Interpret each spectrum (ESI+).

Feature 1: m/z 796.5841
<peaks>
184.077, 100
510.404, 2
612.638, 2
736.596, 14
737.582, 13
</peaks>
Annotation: Composition C45H83NO8P+; not identified further. A better scan would help confirm this. Eluted at 19.7 min.

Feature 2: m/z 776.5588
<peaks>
184.038, 3
385.276, 34 C28H35N+•
392.332, 100 C28H42N+
635.589, 4
733.602, 4
758.633, 15
</peaks>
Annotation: Ion formula probably C45H79NO7P+. Confidence 0.68. Eluted at 21.6 min.

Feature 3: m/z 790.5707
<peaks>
146.982, 61 C2H5NaO4P+
184.074, 3
585.525, 30 C39H69O3+
607.507, 82
608.511, 5
731.500, 100 C41H73NaO7P+ (loss of C3H9N)
732.503, 7
790.574, 5 C44H82NNaO7P+ (precursor)
</peaks>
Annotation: Likely formula C44H82NO7P ([M+Na]+, ion C44H82NNaO7P+). Likely class: Glycerophospholipids. Confidence 0.75. Eluted at 20.0 min.

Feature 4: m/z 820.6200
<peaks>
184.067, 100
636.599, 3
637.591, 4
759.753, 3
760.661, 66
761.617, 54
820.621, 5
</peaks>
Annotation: Ion formula probably C48H87NO7P+. Some main peaks are unassigned, so the spectrum may be mixed. Eluted at 21.4 min.

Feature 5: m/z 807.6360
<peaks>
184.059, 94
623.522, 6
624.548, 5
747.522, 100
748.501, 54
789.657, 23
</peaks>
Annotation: Ion formula probably C47H88N2O6P+. A better scan would help confirm this. Some main peaks are unassigned, so the spectrum may be mixed. Eluted at 19.9 min.

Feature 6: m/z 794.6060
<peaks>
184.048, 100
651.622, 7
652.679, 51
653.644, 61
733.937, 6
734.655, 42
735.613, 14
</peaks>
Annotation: Ion formula probably C46H85NO7P+. Eluted at 20.8 min.

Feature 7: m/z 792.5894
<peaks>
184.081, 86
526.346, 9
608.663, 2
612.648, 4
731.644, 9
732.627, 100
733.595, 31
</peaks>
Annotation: Ion formula probably C46H83NO7P+. Eluted at 19.9 min.

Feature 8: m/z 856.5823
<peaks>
146.982, 32 C2H5NaO4P+
469.270, 2
513.239, 4 C27H39NaO6P+
651.536, 19 C43H71O4+
673.518, 100
674.530, 2
797.511, 16 C45H75NaO8P+ (loss of C3H9N)
856.584, 3 C48H84NNaO8P+ (precursor)
</peaks>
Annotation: Tentatively the lipid PC 40:6 (C48H84NO8P, [M+Na]+). Confidence 0.61. Eluted at 20.2 min.

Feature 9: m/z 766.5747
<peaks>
184.050, 100
480.389, 2
526.341, 12 C29H51O6P+•
625.602, 10
</peaks>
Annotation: Ion formula probably C44H81NO7P+. A better scan would help confirm this. Confidence 0.80. Eluted at 19.6 min.

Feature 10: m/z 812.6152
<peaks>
184.029, 100 C8H9O3P+•
185.027, 8
186.089, 3
631.686, 8
632.721, 3
649.720, 4
752.631, 6
753.576, 13
793.681, 4
</peaks>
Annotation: Composition C46H87NO8P+; not identified further. Likely class: Glycerophospholipids. A better scan would help confirm this. Confidence 0.96. Eluted at 21.2 min.

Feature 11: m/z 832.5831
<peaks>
146.982, 58 C2H5NaO4P+
162.956, 4
478.330, 2
517.270, 5 C27H43NaO6P+
627.535, 29
649.518, 100
773.509, 22 C43H75NaO8P+ (loss of C3H9N)
832.584, 6 C46H84NNaO8P+ (precursor)
</peaks>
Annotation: Tentatively the lipid PC 38:4 (C46H84NO8P, [M+Na]+). Confidence 0.50. Eluted at 20.1 min.

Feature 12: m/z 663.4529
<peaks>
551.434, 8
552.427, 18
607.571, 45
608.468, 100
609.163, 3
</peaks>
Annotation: Composition C42H64O4P+; not identified further. A better scan would help confirm this. Some main peaks are unassigned, so the spectrum may be mixed. Eluted at 21.1 min.

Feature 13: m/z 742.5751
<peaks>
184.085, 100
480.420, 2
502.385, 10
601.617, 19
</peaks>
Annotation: Ion formula probably C42H81NO7P+. A better scan would help confirm this. Eluted at 19.9 min.

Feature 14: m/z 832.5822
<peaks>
146.982, 39 C2H5NaO4P+
341.306, 8 C21H41O3+
489.238, 4 C25H39NaO6P+
627.535, 15
649.518, 100
773.510, 16 C43H75NaO8P+ (loss of C3H9N)
832.583, 4 C46H84NNaO8P+ (precursor)
</peaks>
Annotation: Tentatively the lipid PC 38:4 (C46H84NO8P, [M+Na]+). Confidence 0.50. Eluted at 20.8 min.

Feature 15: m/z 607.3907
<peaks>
383.141, 3
439.204, 24 C26H32O4P+
495.266, 100 C30H40O4P+
551.330, 26 C34H48O4P+ (loss of C4H8)
607.393, 2 C38H56O4P+ (precursor)
</peaks>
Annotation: Likely formula C38H55O4P ([M+H]+, ion C38H56O4P+). Likely class: Organic phosphoric acids and derivatives. Confidence 0.88. Eluted at 21.1 min.
Structure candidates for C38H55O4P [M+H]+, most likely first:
CC(C)(C)c1ccc(OP(=O)(Oc2ccc(C(C)(C)C)cc2C(C)(C)C)Oc2ccc(C(C)(C)C)cc2C(C)(C)C)cc1 (in silico), p=16%
(2-tert-butylphenyl) bis(2,4-ditert-butylphenyl) phosphate, CC(C)(C)c1ccc(OP(=O)(Oc2ccccc2C(C)(C)C)Oc2ccc(C(C)(C)C)cc2C(C)(C)C)c(C(C)(C)C)c1, p=4%
other, p=80%

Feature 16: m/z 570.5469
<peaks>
93.070, 4 C7H9+
95.085, 24 C7H11+
97.101, 7 C7H13+
107.085, 3 C8H11+
109.101, 16 C8H13+
111.117, 5 C8H15+
121.101, 12 C9H13+
123.117, 9 C9H15+
135.117, 13 C10H15+
137.133, 4 C10H17+
149.132, 6 C11H17+
207.211, 3 C15H27+
215.128, 3 C11H19O4+
225.222, 15 C15H29O+
254.286, 7
272.297, 19
311.294, 3 C20H39O2+
570.547, 100 C35H72NO4+ (precursor)
</peaks>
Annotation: Ion formula probably C35H72NO4+. A better scan would help confirm this. Confidence 0.63. Eluted at 19.8 min.

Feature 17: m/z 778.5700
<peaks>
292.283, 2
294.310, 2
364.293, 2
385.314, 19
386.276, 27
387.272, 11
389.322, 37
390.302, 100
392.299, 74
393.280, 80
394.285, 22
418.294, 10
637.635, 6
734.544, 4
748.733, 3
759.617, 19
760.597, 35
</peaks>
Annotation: Composition C45H81NO7P+; not identified further. A better scan would help confirm this. Eluted at 21.6 min.

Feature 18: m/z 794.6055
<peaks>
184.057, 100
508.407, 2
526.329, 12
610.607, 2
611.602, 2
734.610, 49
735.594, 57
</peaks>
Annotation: Ion formula probably C46H85NO7P+. A better scan would help confirm this. Eluted at 21.6 min.

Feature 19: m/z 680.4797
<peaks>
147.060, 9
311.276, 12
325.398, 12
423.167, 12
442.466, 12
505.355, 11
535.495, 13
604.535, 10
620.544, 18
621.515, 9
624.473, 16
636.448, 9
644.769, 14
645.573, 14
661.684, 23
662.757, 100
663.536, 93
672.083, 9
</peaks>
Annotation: Ion formula probably C42H67NO4P+. This ion alone may not settle the call. Some main peaks are unassigned, so the spectrum may be mixed. Eluted at 21.1 min.

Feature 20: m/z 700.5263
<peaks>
337.284, 27
364.250, 100 C21H34NO4+
682.578, 13
</peaks>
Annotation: Likely the lipid PE 34:1 (C39H76NO8P, [M+H-H2O]+). A better scan would help confirm this. Confidence 0.73. Eluted at 20.5 min.

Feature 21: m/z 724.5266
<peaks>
266.303, 3
361.316, 32
364.248, 100 C21H34NO4+
364.932, 2
583.490, 3
706.533, 15
</peaks>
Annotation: Ion formula probably C41H75NO7P+. Likely class: Glycerophospholipids. A better scan would help confirm this. Confidence 0.88. Eluted at 20.2 min.

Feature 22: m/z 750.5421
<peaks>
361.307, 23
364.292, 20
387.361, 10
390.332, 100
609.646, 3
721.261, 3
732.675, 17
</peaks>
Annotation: Ion formula probably C43H77NO7P+. A better scan would help confirm this. Eluted at 20.3 min.

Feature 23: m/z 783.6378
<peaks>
184.076, 100 C12H10NO+
723.534, 16
724.564, 6 C42H79NO6P+ (loss of C3H9N)
765.695, 17
</peaks>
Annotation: Likely formula C45H87N2O6P ([M+H]+, ion C45H88N2O6P+). A better scan would help confirm this. Confidence 0.76. Eluted at 20.7 min.

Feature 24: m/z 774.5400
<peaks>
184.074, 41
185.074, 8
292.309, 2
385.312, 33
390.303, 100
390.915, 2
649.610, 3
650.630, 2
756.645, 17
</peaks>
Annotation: Ion formula probably C45H77NO7P+. A better scan would help confirm this. Eluted at 19.8 min.

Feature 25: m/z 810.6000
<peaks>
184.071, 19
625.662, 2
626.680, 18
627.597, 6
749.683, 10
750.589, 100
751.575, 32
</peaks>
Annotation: Ion formula probably C46H85NO8P+. A better scan would help confirm this. Eluted at 20.9 min.

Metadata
Sample origin: Homo sapiens
Instrument: LTQ Velos ETD
Sample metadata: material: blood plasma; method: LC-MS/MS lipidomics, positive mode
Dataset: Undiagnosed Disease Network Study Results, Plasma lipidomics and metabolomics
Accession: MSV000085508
